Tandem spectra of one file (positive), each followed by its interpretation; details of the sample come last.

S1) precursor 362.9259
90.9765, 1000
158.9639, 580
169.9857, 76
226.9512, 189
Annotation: Probably not a sample metabolite as such: salt cluster ion, C5H5O10Na6+. (p = 0.94). Elutes at 0.2 min.

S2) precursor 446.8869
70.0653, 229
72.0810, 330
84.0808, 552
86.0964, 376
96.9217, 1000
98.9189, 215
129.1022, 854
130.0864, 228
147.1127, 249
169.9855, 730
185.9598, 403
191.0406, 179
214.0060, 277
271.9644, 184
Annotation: Likely inorganic or metal-containing ion. This scan alone may not settle the call. (p = 0.77). Elutes at 0.2 min.

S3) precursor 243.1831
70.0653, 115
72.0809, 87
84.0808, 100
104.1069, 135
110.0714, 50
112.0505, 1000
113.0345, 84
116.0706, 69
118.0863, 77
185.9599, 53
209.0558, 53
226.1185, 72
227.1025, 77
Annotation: Low-mass fragments fit 118.0863 C5H12NO2+, 116.0706 C5H10NO2+, 113.0345 C4H5N2O2+, 112.0505 C4H6N3O+, 110.0714 C5H8N3+, 104.1069 C5H14NO+, 84.0808 C5H10N+, 72.0809 C4H10N+, 70.0653 C4H8N+. Elutes at 0.3 min.

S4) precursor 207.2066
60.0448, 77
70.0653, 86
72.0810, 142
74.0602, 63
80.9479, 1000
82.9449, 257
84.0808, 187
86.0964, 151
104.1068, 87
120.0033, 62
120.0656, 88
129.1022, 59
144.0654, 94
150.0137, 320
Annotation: Best ion formula, uncertain: C10H27N2O2+. The call may need more than this one scan. Some main peaks are unassigned, so the spectrum may be mixed. Elutes at 0.3 min.

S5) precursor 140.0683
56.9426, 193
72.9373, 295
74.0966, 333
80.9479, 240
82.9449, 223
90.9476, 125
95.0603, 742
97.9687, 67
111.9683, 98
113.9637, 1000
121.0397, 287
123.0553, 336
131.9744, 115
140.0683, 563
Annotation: The ion is C5H11NNaO2+. This ion alone may not settle the call. Some main peaks are unassigned, so the spectrum may be mixed. Elutes at 0.3 min.

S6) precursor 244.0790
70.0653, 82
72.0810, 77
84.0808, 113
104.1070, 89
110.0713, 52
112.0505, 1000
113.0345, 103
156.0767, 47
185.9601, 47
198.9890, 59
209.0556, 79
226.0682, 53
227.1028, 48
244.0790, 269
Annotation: Best ion formula, uncertain: C8H15NNaO6+. This scan alone may not settle the call. Elutes at 0.3 min.

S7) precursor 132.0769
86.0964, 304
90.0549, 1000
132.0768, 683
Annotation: [M+H]+ of C4H9N3O2, probably Creatine, CN(CC(=O)O)C(=N)N. Likely class: Carboxylic acids and derivatives. (p = 0.89). Elutes at 0.3 min.
Assigned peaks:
90.0549 = C3H8NO2+ (loss of CH2N2)
132.0768 = C4H10N3O2+ precursor
Chance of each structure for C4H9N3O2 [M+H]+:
0.89 Creatine, CN(CC(=O)O)C(=N)N
0.11 none of these

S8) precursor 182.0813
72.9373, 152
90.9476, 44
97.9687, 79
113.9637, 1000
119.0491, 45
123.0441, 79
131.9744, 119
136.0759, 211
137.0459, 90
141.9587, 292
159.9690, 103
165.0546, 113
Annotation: The ion is C9H12NO3+. Some main peaks are unassigned, so the spectrum may be mixed. Elutes at 0.3 min.

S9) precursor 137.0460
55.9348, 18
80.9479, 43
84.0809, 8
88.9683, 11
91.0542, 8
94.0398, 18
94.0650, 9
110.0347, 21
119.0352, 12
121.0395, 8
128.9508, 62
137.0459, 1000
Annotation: The ion is C5H5N4O+. Elutes at 0.3 min.

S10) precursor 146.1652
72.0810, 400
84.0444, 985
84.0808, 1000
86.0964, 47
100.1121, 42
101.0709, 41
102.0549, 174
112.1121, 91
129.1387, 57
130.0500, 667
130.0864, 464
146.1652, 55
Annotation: The ion is C7H20N3+. Some main peaks are unassigned, so the spectrum may be mixed. Elutes at 0.3 min.

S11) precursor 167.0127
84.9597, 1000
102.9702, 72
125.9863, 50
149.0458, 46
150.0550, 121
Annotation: Likely inorganic or metal-containing ion. (p = 0.80). Elutes at 0.3 min.

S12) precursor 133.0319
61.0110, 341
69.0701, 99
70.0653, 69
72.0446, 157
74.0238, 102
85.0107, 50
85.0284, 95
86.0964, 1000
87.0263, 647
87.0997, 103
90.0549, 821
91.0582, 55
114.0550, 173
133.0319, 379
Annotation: Losses from the precursor: CH2O2 to 87.0263. Low-mass fragments fit 85.0284 C4H5O2+, 72.0446 C3H6NO+, 69.0701 C5H9+. Elutes at 0.3 min.

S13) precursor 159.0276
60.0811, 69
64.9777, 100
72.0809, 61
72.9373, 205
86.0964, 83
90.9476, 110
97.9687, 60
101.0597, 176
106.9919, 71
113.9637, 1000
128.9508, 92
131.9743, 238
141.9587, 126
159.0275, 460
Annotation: The ion is C5H4N4NaO+. This ion alone may not settle the call. Some main peaks are unassigned, so the spectrum may be mixed. Elutes at 0.3 min.

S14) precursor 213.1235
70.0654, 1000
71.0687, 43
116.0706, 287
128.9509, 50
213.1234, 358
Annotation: [M+H]+ of C10H16N2O3; a weak lead is Pro-Pro, O=C(O)C1CCCN1C(=O)C1CCCN1 or something close to it. Likely class: Carboxylic acids and derivatives. (p = 0.58). Elutes at 0.3 min.
Assigned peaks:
70.0654 = C4H8N+ (loss of C6H9NO3)
116.0706 = C5H10NO2+ (loss of C5H7NO)
213.1234 = C10H17N2O3+ precursor
Chance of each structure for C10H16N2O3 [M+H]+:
0.58 Pro-Pro, O=C(O)C1CCCN1C(=O)C1CCCN1
0.42 none of these

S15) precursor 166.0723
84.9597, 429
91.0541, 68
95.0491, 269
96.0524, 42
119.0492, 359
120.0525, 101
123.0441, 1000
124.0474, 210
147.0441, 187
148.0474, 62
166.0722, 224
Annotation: Best ion formula, uncertain: C6H8N5O+. Elutes at 0.3 min.

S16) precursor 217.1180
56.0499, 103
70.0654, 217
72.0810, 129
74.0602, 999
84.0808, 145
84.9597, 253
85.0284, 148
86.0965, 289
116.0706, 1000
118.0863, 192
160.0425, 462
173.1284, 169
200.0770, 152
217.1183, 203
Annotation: [M+H]+ of C9H16N2O4; a weak lead is H-thr-pro-oh, CC(O)C(N)C(=O)N1CCCC1C(=O)O or something close to it. Likely class: Carboxylic acids and derivatives. (p = 0.67). Elutes at 0.3 min.
Assigned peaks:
56.0499 = C3H6N+ (loss of C6H11NO4)
70.0654 = C4H8N+ (loss of C5H9NO4)
72.0810 = C4H10N+ (loss of C5H7NO4)
74.0602 = C3H8NO+ (loss of C6H9NO3)
84.0808 = C5H10N+ (loss of C4H7NO4)
85.0284 = C4H5O2+ (loss of C5H12N2O2)
86.0965 = C5H12N+ (loss of C4H5NO4)
116.0706 = C5H10NO2+ (loss of C4H7NO2)
118.0863 = C5H12NO2+ (loss of C4H5NO2)
173.1284 = C8H17N2O2+ (loss of CO2)
217.1183 = C9H17N2O4+ precursor
Chance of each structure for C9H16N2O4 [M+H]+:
0.67 H-thr-pro-oh, CC(O)C(N)C(=O)N1CCCC1C(=O)O
0.33 none of these

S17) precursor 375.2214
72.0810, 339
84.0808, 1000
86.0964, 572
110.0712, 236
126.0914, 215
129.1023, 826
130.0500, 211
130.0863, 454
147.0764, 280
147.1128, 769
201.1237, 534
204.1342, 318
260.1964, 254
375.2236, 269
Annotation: Ion C16H31N4O6+, likely [M+H]+ of C16H30N4O6; structure open. Likely class: Polypeptides. (p = 0.88). Elutes at 0.3 min.
Assigned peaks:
72.0810 = C4H10N+
84.0808 = C5H10N+
86.0964 = C5H12N+
110.0712 = C5H8N3+
126.0914 = C7H12NO+
129.1023 = C6H13N2O+
130.0500 = C5H8NO3+
130.0863 = C6H12NO2+
147.0764 = C5H11N2O3+
147.1128 = C6H15N2O2+
201.1237 = C9H17N2O3+ (loss of C7H14N2O3)
204.1342 = C8H18N3O3+ (loss of C8H13NO3)
260.1964 = C12H26N3O3+ (loss of C4H5NO3)
375.2236 = C16H31N4O6+ precursor
Chance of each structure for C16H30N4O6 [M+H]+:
0.27 aspartylleucyllysine, CC(C)CC(NC(=O)C(N)CC(=O)O)C(=O)NC(CCCCN)C(=O)O
0.06 aspartylisoleucyllysine, CCC(C)C(NC(=O)C(N)CC(=O)O)C(=O)NC(CCCCN)C(=O)O
0.04 leucylaspartyllysine, CC(C)CC(N)C(=O)NC(CC(=O)O)C(=O)NC(CCCCN)C(=O)O
0.63 none of these

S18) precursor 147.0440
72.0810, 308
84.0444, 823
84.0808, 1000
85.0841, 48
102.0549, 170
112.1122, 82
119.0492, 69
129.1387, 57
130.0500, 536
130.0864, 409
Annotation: Low-mass fragments fit 84.0808 C5H10N+, 84.0444 C4H6NO+, 72.0810 C4H10N+. Possible markers: 84.0808 (lysine or pipecolate immonium), 84.0444 (glutamate or glutamine fragment). Elutes at 0.4 min.

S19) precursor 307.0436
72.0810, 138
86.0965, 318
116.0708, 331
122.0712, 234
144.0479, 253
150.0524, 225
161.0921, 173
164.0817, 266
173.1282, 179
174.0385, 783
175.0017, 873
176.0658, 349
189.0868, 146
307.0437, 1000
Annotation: [M+K]+ of C10H12N4O5, probably Inosine, O=c1nc[nH]c2c1ncn2C1OC(CO)C(O)C1O. This scan alone may not settle the call. (p = 0.80). Elutes at 0.4 min.
Assigned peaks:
72.0810 = C4H10N+
116.0708 = C5H10NO2+ (loss of C5H2KN3O3)
122.0712 = C6H8N3+ (loss of C4H4KNO5)
164.0817 = C8H10N3O+ (loss of C2H2KNO4)
174.0385 = C4H6N4O4+•
175.0017 = C5H4KN4O+ (loss of C5H8O4)
176.0658 = C5H10N3O4+ (loss of C5H2KNO)
307.0437 = C10H12KN4O5+ precursor
Chance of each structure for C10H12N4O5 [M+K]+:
0.80 Inosine, O=c1nc[nH]c2c1ncn2C1OC(CO)C(O)C1O
0.20 none of these

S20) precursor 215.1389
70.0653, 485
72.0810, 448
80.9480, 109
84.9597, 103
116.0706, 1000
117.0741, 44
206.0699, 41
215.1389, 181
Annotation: Likely Valylproline, CC(C)C(N)C(=O)N1CCCC1C(=O)O or a close isomer (C10H18N2O3, [M+H]+). Likely class: Carboxylic acids and derivatives. (p = 0.74). Elutes at 0.4 min.
Assigned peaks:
70.0653 = C4H8N+ (loss of C6H11NO3)
72.0810 = C4H10N+ (loss of C6H9NO3)
116.0706 = C5H10NO2+ (loss of C5H9NO)
215.1389 = C10H19N2O3+ precursor
Chance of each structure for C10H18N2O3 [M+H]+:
0.74 Valylproline, CC(C)C(N)C(=O)N1CCCC1C(=O)O
0.26 none of these

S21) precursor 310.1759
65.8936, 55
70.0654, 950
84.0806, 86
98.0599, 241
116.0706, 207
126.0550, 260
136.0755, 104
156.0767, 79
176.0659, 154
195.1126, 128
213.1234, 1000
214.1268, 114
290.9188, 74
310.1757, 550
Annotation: Likely Pro-Pro-Pro, O=C(O)C1CCCN1C(=O)C1CCCN1C(=O)C1CCCN1 or a close isomer (C15H23N3O4, [M+H]+). Likely class: Polypeptides. (p = 0.78). Elutes at 0.4 min.
Assigned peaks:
70.0654 = C4H8N+
84.0806 = C5H10N+
98.0599 = C5H8NO+
116.0706 = C5H10NO2+ (loss of C10H14N2O2)
126.0550 = C6H8NO2+ (loss of C9H16N2O2)
136.0755 = C8H10NO+ (loss of C7H14N2O3)
156.0767 = C6H10N3O2+ (loss of C9H14O2)
176.0659 = C5H10N3O4+ (loss of C10H14)
195.1126 = C10H15N2O2+ (loss of C5H9NO2)
213.1234 = C10H17N2O3+ (loss of C5H7NO)
310.1757 = C15H24N3O4+ precursor
Chance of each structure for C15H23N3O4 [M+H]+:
0.78 Pro-Pro-Pro, O=C(O)C1CCCN1C(=O)C1CCCN1C(=O)C1CCCN1
0.22 none of these

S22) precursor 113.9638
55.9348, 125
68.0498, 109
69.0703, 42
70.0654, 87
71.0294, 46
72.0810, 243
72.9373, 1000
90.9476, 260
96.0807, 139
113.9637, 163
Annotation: Probably not a sample metabolite as such: iron adduct ion, FeC2H4NO+. (p = 0.97). Elutes at 0.4 min.

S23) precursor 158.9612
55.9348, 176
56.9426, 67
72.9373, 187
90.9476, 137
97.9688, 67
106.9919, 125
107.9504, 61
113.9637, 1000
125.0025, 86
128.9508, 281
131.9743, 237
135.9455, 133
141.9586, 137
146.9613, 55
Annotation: Likely inorganic or metal-containing ion. (p = 0.80). Elutes at 0.4 min.

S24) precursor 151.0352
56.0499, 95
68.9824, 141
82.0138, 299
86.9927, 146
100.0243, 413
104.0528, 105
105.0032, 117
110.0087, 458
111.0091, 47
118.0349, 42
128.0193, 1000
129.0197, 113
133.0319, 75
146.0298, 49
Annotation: Probably not a sample metabolite as such: magnesium adduct ion, MgC5H7N2O2+. (p = 0.79). Elutes at 0.4 min.

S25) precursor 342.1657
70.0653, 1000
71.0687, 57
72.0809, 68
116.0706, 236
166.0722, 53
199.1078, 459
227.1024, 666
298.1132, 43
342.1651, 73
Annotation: Likely Pro-Glu-Pro, O=C(O)CCC(NC(=O)C1CCCN1)C(=O)N1CCCC1C(=O)O or a close isomer (C15H23N3O6, [M+H]+). Likely class: Polypeptides. (p = 0.72). Elutes at 0.4 min.
Assigned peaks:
70.0653 = C4H8N+
72.0809 = C4H10N+
116.0706 = C5H10NO2+
199.1078 = C9H15N2O3+ (loss of C6H9NO3)
227.1024 = C10H15N2O4+ (loss of C5H9NO2)
342.1651 = C15H24N3O6+ precursor
Chance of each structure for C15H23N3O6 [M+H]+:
0.72 Pro-Glu-Pro, O=C(O)CCC(NC(=O)C1CCCN1)C(=O)N1CCCC1C(=O)O
0.28 none of these

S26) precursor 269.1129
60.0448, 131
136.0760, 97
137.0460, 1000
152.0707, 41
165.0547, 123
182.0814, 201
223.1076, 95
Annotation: Best ion formula, uncertain: C12H17N2O5+. Elutes at 0.4 min.

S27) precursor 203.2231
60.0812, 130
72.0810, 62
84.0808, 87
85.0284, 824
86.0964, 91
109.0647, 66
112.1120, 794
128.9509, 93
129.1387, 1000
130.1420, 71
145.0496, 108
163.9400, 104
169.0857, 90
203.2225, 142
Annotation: [M+H]+ of C10H26N4; a weak lead is Spermine, NCCCNCCCCNCCCN or something close to it. Some main peaks are unassigned, so the spectrum may be mixed. Elutes at 0.4 min.

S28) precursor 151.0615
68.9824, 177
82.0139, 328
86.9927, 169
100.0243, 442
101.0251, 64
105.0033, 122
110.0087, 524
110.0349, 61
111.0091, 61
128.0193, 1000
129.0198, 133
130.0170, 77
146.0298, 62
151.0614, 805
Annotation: The ion is C5H12NO2S+. What was isolated is the M+1 isotope of that ion. Elutes at 0.5 min.

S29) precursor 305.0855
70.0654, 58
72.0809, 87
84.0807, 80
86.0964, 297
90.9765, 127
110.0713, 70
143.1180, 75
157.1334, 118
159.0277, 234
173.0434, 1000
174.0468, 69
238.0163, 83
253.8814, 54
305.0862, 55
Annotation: Ion C11H14N4NaO5+, likely [M+Na]+ of C11H14N4O5; structure open. (p = 0.85). Elutes at 0.5 min.
Assigned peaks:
70.0654 = C4H8N+
72.0809 = C4H10N+
84.0807 = C5H10N+
86.0964 = C5H12N+
110.0713 = C5H8N3+ (loss of C6H6NNaO5)
159.0277 = C5H4N4NaO+ (loss of C6H10O4)
173.0434 = C6H6N4NaO+ (loss of C5H8O4)
305.0862 = C11H14N4NaO5+ precursor
Chance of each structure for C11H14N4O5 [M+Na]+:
0.11 1-Methylinosine, Cn1cnc2c(ncn2C2OC(CO)C(O)C2O)c1=O
0.05 6-O-methylinosine, COc1ncnc2c1ncn2C1OC(CO)C(O)C1O
0.84 none of these

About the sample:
Source: Mus sp.
Mass spectrometer: Q Exactive
Preparation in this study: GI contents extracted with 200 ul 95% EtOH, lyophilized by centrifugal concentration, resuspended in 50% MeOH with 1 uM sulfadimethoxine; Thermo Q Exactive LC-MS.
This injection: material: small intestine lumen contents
Title: Mice GI lumen contents
